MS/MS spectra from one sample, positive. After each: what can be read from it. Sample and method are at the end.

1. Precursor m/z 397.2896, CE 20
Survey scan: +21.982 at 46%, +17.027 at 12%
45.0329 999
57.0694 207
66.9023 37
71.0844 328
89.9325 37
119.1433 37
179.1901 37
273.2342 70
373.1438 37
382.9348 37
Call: By mass alone: 71.0844 C5H11+, 57.0694 C4H9+, 45.0329 C2H5O+. Candidate ion formulas, none certain: C23H41O5+ 0.10. RT 1715 s.

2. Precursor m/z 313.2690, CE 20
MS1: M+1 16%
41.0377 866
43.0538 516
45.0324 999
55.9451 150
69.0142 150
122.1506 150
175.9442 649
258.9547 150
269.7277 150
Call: By mass alone: 45.0324 C2H5O+, 43.0538 C3H7+, 41.0377 C3H5+. RT 1715 s.

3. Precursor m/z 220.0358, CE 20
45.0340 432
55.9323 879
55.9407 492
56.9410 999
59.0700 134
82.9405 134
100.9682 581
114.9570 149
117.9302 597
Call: Likely inorganic or metal-containing ion. Confidence 0.65. RT 1715 s.

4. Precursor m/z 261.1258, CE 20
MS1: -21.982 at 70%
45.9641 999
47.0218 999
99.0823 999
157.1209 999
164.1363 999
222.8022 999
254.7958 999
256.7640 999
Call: Tentative composition C10H22NaO6+. This ion alone may not settle the call. Some main peaks are unassigned, so the spectrum may be mixed. RT 1715 s.

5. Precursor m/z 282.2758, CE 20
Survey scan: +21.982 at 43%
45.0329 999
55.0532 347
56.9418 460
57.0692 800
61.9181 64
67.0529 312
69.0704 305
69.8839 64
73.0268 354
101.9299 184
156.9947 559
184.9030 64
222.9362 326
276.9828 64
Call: Tentative composition C18H36NO+. A better scan would help confirm this. Confidence 0.89. RT 1715 s.
Peak assignments: 45.0329 C2H5O+; 55.0532 C4H7+; 57.0692 C4H9+; 67.0529 C5H7+; 69.0704 C5H9+
Ranked candidates for C18H37NO2 [M+H-H2O]+: 0.10 Palmitoylethanolamide, CCCCCCCCCCCCCCCC(=O)NCCO; 0.90 something else

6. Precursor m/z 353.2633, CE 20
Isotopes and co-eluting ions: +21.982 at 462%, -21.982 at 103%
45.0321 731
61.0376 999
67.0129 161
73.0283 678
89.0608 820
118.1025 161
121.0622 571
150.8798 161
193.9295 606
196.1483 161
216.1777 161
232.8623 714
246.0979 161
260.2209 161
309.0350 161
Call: Tentative composition C19H38NaO4+. This ion alone may not settle the call. Some main peaks are unassigned, so the spectrum may be mixed. RT 1716 s.

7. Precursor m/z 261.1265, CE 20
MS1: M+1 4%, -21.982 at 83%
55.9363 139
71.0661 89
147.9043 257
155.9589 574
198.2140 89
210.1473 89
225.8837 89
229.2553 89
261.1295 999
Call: Tentative composition C10H22NaO6+. This ion alone may not settle the call. RT 1716 s.

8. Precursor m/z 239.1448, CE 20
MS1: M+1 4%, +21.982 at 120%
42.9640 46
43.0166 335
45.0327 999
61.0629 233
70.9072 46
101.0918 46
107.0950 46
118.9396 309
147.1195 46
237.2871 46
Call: C10H23O6+; most likely C10H22O6 as [M+H]+. No structure assigned. A better scan would help confirm this. Confidence 0.90. RT 1716 s.
Peak assignments: 43.0166 C2H3O+; 45.0327 C2H5O+; 61.0629 C3H9O+
Ranked candidates for C10H22O6 [M+H]+: 0.42 pentaethylene glycol, OCCOCCOCCOCCOCCO; 0.58 something else

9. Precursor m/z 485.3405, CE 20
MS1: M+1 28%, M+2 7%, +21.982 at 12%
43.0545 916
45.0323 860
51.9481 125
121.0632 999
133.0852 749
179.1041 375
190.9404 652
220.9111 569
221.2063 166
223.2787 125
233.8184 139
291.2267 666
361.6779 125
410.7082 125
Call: By mass alone: 45.0323 C2H5O+, 43.0545 C3H7+. RT 1716 s.

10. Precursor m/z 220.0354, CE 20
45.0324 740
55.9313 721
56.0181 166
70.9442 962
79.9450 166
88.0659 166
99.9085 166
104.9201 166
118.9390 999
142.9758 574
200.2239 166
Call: Likely inorganic or metal-containing ion. Confidence 0.65. RT 1717 s.

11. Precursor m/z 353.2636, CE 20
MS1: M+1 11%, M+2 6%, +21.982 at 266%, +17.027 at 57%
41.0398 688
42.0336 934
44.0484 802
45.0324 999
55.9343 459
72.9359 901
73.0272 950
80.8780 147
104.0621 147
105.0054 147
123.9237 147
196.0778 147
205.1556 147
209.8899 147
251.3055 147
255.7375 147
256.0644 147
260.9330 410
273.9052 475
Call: Tentative composition C19H38NaO4+. This ion alone may not settle the call. Some main peaks are unassigned, so the spectrum may be mixed. RT 1717 s.

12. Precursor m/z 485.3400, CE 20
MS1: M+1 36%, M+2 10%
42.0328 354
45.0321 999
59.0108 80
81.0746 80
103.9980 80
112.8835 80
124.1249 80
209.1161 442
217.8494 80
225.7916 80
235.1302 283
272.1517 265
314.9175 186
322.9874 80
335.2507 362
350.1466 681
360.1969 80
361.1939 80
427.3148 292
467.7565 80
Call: By mass alone: 59.0108 C2H3O2+, 45.0321 C2H5O+, 42.0328 C2H4N+. RT 1717 s.

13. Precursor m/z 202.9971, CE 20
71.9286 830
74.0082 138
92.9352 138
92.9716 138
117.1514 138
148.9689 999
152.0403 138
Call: Likely inorganic or metal-containing ion. Confidence 0.65. RT 1717 s.

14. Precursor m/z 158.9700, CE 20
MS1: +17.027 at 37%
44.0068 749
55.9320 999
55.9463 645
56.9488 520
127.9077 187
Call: Likely inorganic or metal-containing ion. Confidence 0.65. RT 1717 s.

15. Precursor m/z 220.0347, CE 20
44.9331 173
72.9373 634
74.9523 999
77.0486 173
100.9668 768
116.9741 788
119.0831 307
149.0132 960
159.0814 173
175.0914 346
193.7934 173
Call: Likely inorganic or metal-containing ion. A better scan would help confirm this. Confidence 0.76. RT 1718 s.

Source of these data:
Source: Homo sapiens
Instrument: Bruker TIMS tof MS
Run details: material: urine; extract: FASP filtrate; factor: Metabolite peak Area; sample source: Urine; chromatography: Reversed phase; Bruker Intensity Solo 1.8 C18-2 (2.1 × 100 mm 1.8 μm 90 Å)
Project: Evaluation of FASP protocol for a mass spectrometry based multiomics analysis of urine sample
Accession: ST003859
